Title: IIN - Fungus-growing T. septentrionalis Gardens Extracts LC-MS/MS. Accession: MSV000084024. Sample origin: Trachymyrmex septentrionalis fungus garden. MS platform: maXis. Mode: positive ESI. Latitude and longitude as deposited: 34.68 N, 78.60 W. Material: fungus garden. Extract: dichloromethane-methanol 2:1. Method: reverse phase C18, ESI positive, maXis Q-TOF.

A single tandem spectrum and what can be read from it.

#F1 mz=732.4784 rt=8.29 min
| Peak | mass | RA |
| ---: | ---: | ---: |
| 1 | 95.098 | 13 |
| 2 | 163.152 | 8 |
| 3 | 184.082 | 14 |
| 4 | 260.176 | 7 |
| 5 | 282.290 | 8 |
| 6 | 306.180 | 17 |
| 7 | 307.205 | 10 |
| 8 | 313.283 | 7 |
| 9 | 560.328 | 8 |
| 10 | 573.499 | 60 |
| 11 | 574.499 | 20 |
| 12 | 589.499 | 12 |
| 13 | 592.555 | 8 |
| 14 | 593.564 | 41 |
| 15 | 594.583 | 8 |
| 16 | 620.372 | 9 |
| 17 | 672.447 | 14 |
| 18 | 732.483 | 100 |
No confident formula. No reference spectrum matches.
